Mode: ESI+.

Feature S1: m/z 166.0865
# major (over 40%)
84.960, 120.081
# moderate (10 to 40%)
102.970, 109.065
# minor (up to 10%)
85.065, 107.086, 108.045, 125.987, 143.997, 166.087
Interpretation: C9H12NO2+; most likely C9H11NO2 as [M+H]+. No structure assigned. Much of the strong signal is not assigned to this ion. Elutes at 46 s.

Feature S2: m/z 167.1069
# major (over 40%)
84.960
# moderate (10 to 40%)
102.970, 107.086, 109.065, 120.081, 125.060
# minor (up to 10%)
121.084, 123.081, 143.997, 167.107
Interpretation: Neutral losses: C3H6 to 125.060, C2H4O2 to 107.086. Low-mass fragments fit 125.060 C7H9O2+, 123.081 C8H11O+, 120.081 C8H10N+, 109.065 C7H9O+, 107.086 C8H11+. Often a marker: 120.081 (phenylalanine immonium); isomers are possible. Elutes at 46 s.

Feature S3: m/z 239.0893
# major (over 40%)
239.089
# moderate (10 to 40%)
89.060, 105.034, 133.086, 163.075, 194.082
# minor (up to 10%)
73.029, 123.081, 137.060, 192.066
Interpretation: Tentative composition C10H16NaO5+. Another ion of the same compound would help confirm this. Elutes at 49 s.

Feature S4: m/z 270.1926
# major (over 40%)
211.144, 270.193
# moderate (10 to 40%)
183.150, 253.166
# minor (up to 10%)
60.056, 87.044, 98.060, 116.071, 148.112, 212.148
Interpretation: Tentatively cyclo(L-Leu-Arg), CC(C)CC1NC(=O)C(CCCNC(=N)N)NC1=O or a related isomer (C12H23N5O2, [M+H]+). Likely class: Carboxylic acids and derivatives. Elutes at 49 s.
Assigned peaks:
  270.193 C12H24N5O2+ precursor
  253.166 C12H21N4O2+ (NH3 lost)
  211.144 C11H19N2O2+ (CH5N3 lost)
  183.150 C10H19N2O+ (C2H5N3O lost)
  116.071 C5H10NO2+
  98.060 C5H8NO+
  87.044 C4H7O2+
Candidates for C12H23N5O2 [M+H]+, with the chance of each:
  cyclo(L-Leu-Arg), CC(C)CC1NC(=O)C(CCCNC(=N)N)NC1=O, p=0.36
  CCC(C)C1NC(=O)C(CCCNC(=N)N)NC1=O (in silico), p=0.08
  none of these, p=0.56

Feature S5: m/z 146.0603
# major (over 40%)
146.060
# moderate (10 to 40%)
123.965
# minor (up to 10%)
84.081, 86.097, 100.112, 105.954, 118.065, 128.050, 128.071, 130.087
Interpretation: Tentative composition C9H8NO+. Elutes at 50 s.

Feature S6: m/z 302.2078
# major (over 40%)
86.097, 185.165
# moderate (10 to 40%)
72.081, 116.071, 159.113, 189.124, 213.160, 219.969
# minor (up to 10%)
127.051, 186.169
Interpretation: Tentatively Ile-Val-Ala, CCC(C)C(N)C(=O)NC(C(=O)NC(C)C(=O)O)C(C)C or a related isomer (C14H27N3O4, [M+H]+). Elutes at 50 s.
Assigned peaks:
  213.160 C11H21N2O2+ (C3H7NO2 lost)
  189.124 C8H17N2O3+
  185.165 C10H21N2O+
  159.113 C7H15N2O2+
  127.051 C5H7N2O2+
  116.071 C5H10NO2+
  86.097 C5H12N+
  72.081 C4H10N+
Candidates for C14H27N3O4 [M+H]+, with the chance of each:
  Ile-Val-Ala, CCC(C)C(N)C(=O)NC(C(=O)NC(C)C(=O)O)C(C)C, p=0.24
  Val-Ile-Ala, CCC(C)C(NC(=O)C(N)C(C)C)C(=O)NC(C)C(=O)O, p=0.04
  Leu-Val-Ala, CC(C)CC(N)C(=O)NC(C(=O)NC(C)C(=O)O)C(C)C, p=0.03
  none of these, p=0.69

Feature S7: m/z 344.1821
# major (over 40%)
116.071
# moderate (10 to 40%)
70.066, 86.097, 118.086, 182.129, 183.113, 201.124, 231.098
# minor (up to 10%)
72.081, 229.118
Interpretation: Tentatively Leu-Asp-Pro, CC(C)CC(N)C(=O)NC(CC(=O)O)C(=O)N1CCCC1C(=O)O or a related isomer (C15H25N3O6, [M+H]+). Elutes at 50 s.
Assigned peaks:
  231.098 C9H15N2O5+
  229.118 C10H17N2O4+
  201.124 C9H17N2O3+
  183.113 C9H15N2O2+
  182.129 C9H16N3O+
  118.086 C5H12NO2+
  116.071 C5H10NO2+
  86.097 C5H12N+
  72.081 C4H10N+
  70.066 C4H8N+
Candidates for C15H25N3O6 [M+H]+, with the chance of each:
  Leu-Asp-Pro, CC(C)CC(N)C(=O)NC(CC(=O)O)C(=O)N1CCCC1C(=O)O, p=0.17
  Ile-Asp-Pro, CCC(C)C(N)C(=O)NC(CC(=O)O)C(=O)N1CCCC1C(=O)O, p=0.06
  none of these, p=0.77

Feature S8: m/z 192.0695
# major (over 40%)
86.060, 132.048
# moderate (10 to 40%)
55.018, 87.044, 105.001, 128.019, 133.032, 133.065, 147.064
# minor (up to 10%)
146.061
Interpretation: Likely 3-(2-acetamidoethylsulfanyl)propanoic acid, CC(=O)NCCSCCC(=O)O (C7H13NO3S, [M+H]+). Likely class: Carboxylic acids and derivatives. Elutes at 52 s.
Assigned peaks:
  133.032 C5H9O2S+ from *CCSCCC(=O)O
  132.048 C5H10NOS+ from *CSCCNC(C)=O
  105.001 C3H5O2S+ (C4H9NO lost)
  87.044 C4H7O2+
  86.060 C4H8NO+ from *CCNC(C)=O
  55.018 C3H3O+
Candidates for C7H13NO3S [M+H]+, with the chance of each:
  3-(2-acetamidoethylsulfanyl)propanoic acid, CC(=O)NCCSCCC(=O)O, p=0.70
  none of these, p=0.30

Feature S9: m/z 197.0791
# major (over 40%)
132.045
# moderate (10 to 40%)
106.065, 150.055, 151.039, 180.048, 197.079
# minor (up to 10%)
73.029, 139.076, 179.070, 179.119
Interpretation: Tentative composition C8H14NaO4+. This scan alone may not settle the call. Much of the strong signal is not assigned to this ion. Elutes at 53 s.

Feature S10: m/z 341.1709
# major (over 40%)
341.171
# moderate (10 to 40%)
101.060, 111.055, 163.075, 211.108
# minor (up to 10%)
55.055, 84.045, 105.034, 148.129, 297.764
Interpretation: Tentative composition C16H25N2O6+. Elutes at 53 s.
Assigned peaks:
  341.171 C16H25N2O6+ precursor
  211.108 C10H15N2O3+
  163.075 C10H11O2+
  111.055 C5H7N2O+
  105.034 C7H5O+
  101.060 C5H9O2+
  84.045 C4H6NO+
  55.055 C4H7+

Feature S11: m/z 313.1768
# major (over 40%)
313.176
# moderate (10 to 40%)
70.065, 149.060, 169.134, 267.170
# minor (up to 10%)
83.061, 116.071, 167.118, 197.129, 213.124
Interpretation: Tentative composition C15H25N2O5+. Another ion of the same compound would help confirm this. Elutes at 54 s.
Assigned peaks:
  313.176 C15H25N2O5+ precursor
  267.170 C14H23N2O3+ (CH2O2 lost)
  213.124 C10H17N2O3+
  197.129 C10H17N2O2+
  169.134 C9H17N2O+
  167.118 C9H15N2O+
  149.060 C9H9O2+
  116.071 C5H10NO2+
  83.061 C4H7N2+
  70.065 C4H8N+

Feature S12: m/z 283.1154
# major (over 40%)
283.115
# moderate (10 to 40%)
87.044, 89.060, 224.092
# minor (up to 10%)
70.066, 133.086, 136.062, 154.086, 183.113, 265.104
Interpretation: Neutral losses: H2O to 265.104. Low-mass fragments fit 154.086 C8H12NO2+, 136.062 C5H6N5+, 133.086 C6H13O3+, 89.060 C4H9O2+, 87.044 C4H7O2+, 70.066 C4H8N+. Often a marker: 136.062 (protonated adenine), 133.086 (polyethylene glycol unit), 89.060 (polyethylene glycol unit); isomers are possible. Elutes at 54 s.

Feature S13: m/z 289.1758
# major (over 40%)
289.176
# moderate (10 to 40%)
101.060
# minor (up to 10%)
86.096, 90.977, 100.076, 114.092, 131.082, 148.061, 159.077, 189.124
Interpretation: Tentative composition C13H25N2O5+. Elutes at 55 s.
Assigned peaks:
  289.176 C13H25N2O5+ precursor
  189.124 C8H17N2O3+
  159.077 C6H11N2O3+
  148.061 C5H10NO4+
  131.082 C5H11N2O2+
  114.092 C6H12NO+
  101.060 C5H9O2+
  100.076 C5H10NO+
  86.096 C5H12N+

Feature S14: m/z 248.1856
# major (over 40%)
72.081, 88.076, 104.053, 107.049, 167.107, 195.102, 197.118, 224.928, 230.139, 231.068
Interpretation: Tentative composition C12H26NO4+. This scan alone may not settle the call. Elutes at 56 s.

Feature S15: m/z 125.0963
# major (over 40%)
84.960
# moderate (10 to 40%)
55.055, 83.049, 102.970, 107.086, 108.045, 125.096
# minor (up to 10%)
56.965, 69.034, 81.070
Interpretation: C8H13O+; most likely C8H12O as [M+H]+. No structure assigned. Much of the strong signal is not assigned to this ion. Elutes at 56 s.

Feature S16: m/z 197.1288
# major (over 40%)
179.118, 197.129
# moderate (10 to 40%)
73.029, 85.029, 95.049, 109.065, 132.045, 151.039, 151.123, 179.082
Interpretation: Tentative composition C10H17N2O2+. Elutes at 57 s.
Assigned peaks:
  197.129 C10H17N2O2+ precursor
  179.118 C10H15N2O+ (H2O lost)
  151.123 C9H15N2+ (CH2O2 lost)
  109.065 C7H9O+ (C3H8N2O lost)
  95.049 C6H7O+
  85.029 C4H5O2+
  73.029 C3H5O2+

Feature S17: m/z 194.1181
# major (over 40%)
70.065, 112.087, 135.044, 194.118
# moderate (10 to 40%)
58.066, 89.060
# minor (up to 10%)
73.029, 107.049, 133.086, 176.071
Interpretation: Ion formula C11H16NO2+; adduct and structure open. This scan alone may not settle the call. Elutes at 58 s.
Assigned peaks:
  194.118 C11H16NO2+ precursor
  135.044 C8H7O2+ (C3H9N lost)
  107.049 C7H7O+ (C4H9NO lost)
  73.029 C3H5O2+
  70.065 C4H8N+
  58.066 C3H8N+
Candidates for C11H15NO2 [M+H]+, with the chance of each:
  3,4-Methylenedioxy-N-methylamphetamine (MDMA), CNC(C)Cc1ccc2c(c1)OCO2, p=0.41
  1,3-Benzodioxolylbutanamine, CCC(N)Cc1ccc2c(c1)OCO2, p=0.04
  none of these, p=0.55

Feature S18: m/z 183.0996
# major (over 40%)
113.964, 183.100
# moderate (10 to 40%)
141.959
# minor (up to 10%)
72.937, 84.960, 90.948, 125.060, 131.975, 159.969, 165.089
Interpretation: Reads as inorganic or metal-containing ion. Elutes at 58 s.

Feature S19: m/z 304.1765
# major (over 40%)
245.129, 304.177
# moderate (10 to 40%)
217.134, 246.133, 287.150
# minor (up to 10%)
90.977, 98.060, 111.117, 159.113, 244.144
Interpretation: [M+H]+ of C15H21N5O2; probably N=C(N)NCCCC1NC(=O)C(Cc2ccccc2)NC1=O or a near isomer. Likely class: Carboxylic acids and derivatives. Elutes at 58 s.
Assigned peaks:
  304.177 C15H22N5O2+ precursor
  287.150 C15H19N4O2+ (NH3 lost)
  245.129 C14H17N2O2+ (CH5N3 lost)
  244.144 C14H18N3O+ (CH4N2O lost)
  217.134 C13H17N2O+ (C2H5N3O lost)
  159.113 C7H15N2O2+
  111.117 C8H15+
  98.060 C5H8NO+
Candidates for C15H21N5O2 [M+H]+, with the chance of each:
  N=C(N)NCCCC1NC(=O)C(Cc2ccccc2)NC1=O, p=0.75
  none of these, p=0.25

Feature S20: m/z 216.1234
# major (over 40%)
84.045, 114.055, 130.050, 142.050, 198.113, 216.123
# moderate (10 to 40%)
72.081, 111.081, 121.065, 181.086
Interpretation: C10H18NO4+; most likely C10H17NO4 as [M+H]+. No structure assigned. Elutes at 59 s.
Assigned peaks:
  216.123 C10H18NO4+ precursor
  198.113 C10H16NO3+ (H2O lost)
  181.086 C10H13O3+ (H2O + NH3 lost)
  142.050 C6H8NO3+ (C4H10O lost)
  130.050 C5H8NO3+ (C5H10O lost)
  121.065 C8H9O+ (C2H9NO3 lost)
  114.055 C5H8NO2+
  111.081 C7H11O+
  84.045 C4H6NO+
  72.081 C4H10N+
Candidates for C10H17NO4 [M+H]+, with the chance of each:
  CC(C)(O)CCN1C(=O)CCC1C(=O)O, p=0.44
  none of these, p=0.56

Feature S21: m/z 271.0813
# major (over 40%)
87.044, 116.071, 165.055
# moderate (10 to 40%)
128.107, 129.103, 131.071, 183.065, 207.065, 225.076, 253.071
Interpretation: Neutral losses: H2O to 253.071, CH2O2 to 225.076, CH2O2 + H2O to 207.065. Low-mass fragments fit 131.071 C6H11O3+, 116.071 C5H10NO2+, 87.044 C4H7O2+. Elutes at 59 s.

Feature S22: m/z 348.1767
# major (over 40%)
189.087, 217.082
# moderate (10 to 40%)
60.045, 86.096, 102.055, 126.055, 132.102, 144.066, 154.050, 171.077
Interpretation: Tentatively Ser-Glu-Ile, CCC(C)C(NC(=O)C(CCC(=O)O)NC(=O)C(N)CO)C(=O)O or a related isomer (C14H25N3O7, [M+H]+). Likely class: Carboxylic acids and derivatives. Elutes at 60 s.
Assigned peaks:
  217.082 C8H13N2O5+
  189.087 C7H13N2O4+
  171.077 C7H11N2O3+
  154.050 C7H8NO3+
  144.066 C6H10NO3+
  132.102 C6H14NO2+
  126.055 C6H8NO2+
  102.055 C4H8NO2+
  86.096 C5H12N+
  60.045 C2H6NO+
Candidates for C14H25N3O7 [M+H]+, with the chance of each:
  Ser-Glu-Leu, CC(C)CC(NC(=O)C(CCC(=O)O)NC(=O)C(N)CO)C(=O)O, p=0.24
  Ser-Glu-Ile, CCC(C)C(NC(=O)C(CCC(=O)O)NC(=O)C(N)CO)C(=O)O, p=0.07
  none of these, p=0.69

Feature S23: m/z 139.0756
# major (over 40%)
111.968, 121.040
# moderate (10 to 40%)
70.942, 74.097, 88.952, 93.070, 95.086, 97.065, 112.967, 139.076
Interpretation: Ion formula C8H11O2+; adduct and structure open. This scan alone may not settle the call. Much of the strong signal is not assigned to this ion. Elutes at 61 s.

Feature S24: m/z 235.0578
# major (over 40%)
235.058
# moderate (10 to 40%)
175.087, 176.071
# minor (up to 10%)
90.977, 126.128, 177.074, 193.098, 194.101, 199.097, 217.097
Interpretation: Tentative composition C10H12NaO5+. This scan alone may not settle the call. Elutes at 61 s.

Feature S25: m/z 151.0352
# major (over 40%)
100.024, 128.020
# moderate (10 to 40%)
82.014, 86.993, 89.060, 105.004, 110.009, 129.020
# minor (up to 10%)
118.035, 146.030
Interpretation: Reads as magnesium adduct ion (MgC5H7N2O2+). Elutes at 62 s.

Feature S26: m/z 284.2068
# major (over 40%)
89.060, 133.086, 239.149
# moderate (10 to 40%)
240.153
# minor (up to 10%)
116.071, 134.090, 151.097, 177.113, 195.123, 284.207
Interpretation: Tentatively 3,6,9,12,15-Pentaoxaheptadecan-1-ol, CCOCCOCCOCCOCCOCCO (C12H26O6, [M+NH4]+). Likely class: Organooxygen compounds. Elutes at 62 s.
Assigned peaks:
  284.207 C12H30NO6+ precursor
  239.149 C10H23O6+ (C2H7N lost)
  151.097 C6H15O4+
  133.086 C6H13O3+
  89.060 C4H9O2+
Candidates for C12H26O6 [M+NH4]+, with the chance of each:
  3,6,9,12,15-Pentaoxaheptadecan-1-ol, CCOCCOCCOCCOCCOCCO, p=0.55
  none of these, p=0.45

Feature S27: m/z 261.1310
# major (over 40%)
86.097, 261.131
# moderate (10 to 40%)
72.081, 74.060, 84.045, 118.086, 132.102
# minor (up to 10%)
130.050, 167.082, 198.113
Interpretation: Low-mass fragments fit 167.082 C8H11N2O2+, 132.102 C6H14NO2+, 118.086 C5H12NO2+, 86.097 C5H12N+, 84.045 C4H6NO+, 74.060 C3H8NO+, 72.081 C4H10N+. Often a marker: 86.097 (leucine or isoleucine immonium), 84.045 (glutamate or glutamine fragment); isomers are possible. Ranked ion formulas (unconfirmed): C8H17N6O4+ (71% of fragment height). Elutes at 62 s.

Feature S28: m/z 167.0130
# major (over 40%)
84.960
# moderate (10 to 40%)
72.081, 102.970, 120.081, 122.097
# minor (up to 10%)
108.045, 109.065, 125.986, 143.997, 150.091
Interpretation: Reads as calcium adduct ion (CaC5H7N2O2+). This scan alone may not settle the call. Elutes at 63 s.

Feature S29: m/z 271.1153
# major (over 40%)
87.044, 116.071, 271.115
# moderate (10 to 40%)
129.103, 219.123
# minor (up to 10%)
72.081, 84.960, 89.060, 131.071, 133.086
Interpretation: Low-mass fragments fit 133.086 C6H13O3+, 131.071 C6H11O3+, 129.103 C6H13N2O+, 116.071 C5H10NO2+, 89.060 C4H9O2+, 87.044 C4H7O2+, 72.081 C4H10N+. Often a marker: 133.086 (polyethylene glycol unit), 89.060 (polyethylene glycol unit); isomers are possible. Ranked ion formulas (unconfirmed): C9H15N6O4+ (67% of fragment height). Elutes at 64 s.

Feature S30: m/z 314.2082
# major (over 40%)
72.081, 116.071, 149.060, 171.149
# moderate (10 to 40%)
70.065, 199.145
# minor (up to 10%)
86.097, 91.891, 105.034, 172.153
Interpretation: Tentatively Val-Val-Pro, CC(C)C(N)C(=O)NC(C(=O)N1CCCC1C(=O)O)C(C)C or a related isomer (C15H27N3O4, [M+H]+). Likely class: Carboxylic acids and derivatives. Elutes at 65 s.
Assigned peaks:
  199.145 C10H19N2O2+
  171.149 C9H19N2O+
  149.060 C9H9O2+
  116.071 C5H10NO2+
  105.034 C7H5O+
  86.097 C5H12N+
  72.081 C4H10N+
  70.065 C4H8N+
Candidates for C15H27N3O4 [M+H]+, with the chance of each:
  Val-Val-Pro, CC(C)C(N)C(=O)NC(C(=O)N1CCCC1C(=O)O)C(C)C, p=0.63
  none of these, p=0.37

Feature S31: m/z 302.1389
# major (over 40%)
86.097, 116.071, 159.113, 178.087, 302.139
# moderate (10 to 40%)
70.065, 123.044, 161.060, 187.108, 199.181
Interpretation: Tentatively CN1CCc2cc(O)c(O)cc2C1Cc1ccc(O)c(O)c1 or a related isomer (C17H19NO4, [M+H]+). Elutes at 65 s.
Assigned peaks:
  302.139 C17H20NO4+ precursor
  178.087 C10H12NO2+
  161.060 C10H9O2+
  123.044 C7H7O2+
  116.071 C5H10NO2+
  86.097 C5H12N+
  70.065 C4H8N+
Candidates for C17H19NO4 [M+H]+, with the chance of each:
  CN1CCc2cc(O)c(O)cc2C1Cc1ccc(O)c(O)c1, p=0.39
  COc1cc2c(cc1O)CCNC2Cc1ccc(O)c(O)c1, p=0.04
  6-O-Methylnorlaudanosoline, COc1cc2c(cc1O)C(Cc1ccc(O)c(O)c1)NCC2, p=0.04
  CN1Cc2cc(O)c(O)cc2C(Cc2cccc(O)c2O)C1, p=0.04
  none of these, p=0.49

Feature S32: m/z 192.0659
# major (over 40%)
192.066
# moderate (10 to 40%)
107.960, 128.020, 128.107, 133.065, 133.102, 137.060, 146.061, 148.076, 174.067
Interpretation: C10H10NO3+; most likely C10H9NO3 as [M+H]+. No structure assigned. Elutes at 65 s.

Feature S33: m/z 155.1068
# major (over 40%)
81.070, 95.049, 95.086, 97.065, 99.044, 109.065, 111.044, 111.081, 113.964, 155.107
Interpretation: Neutral losses: C2H6O to 109.065, C4H8 to 99.044, C2H4O2 to 95.086. Low-mass fragments fit 111.081 C7H11O+, 111.044 C6H7O2+, 109.065 C7H9O+, 99.044 C5H7O2+, 97.065 C6H9O+, 95.086 C7H11+, 95.049 C6H7O+, 81.070 C6H9+. Elutes at 65 s.

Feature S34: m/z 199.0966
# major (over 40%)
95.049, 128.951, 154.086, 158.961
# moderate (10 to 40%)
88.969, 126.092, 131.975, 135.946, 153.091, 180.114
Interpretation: Ion formula C10H15O4+; adduct and structure open. Much of the strong signal is not assigned to this ion. Elutes at 65 s.

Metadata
Source: Homo sapiens
MS platform: Q Exactive
Study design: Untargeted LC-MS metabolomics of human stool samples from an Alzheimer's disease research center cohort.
Material: stool
Study: U19 Stanford ADRC Samples
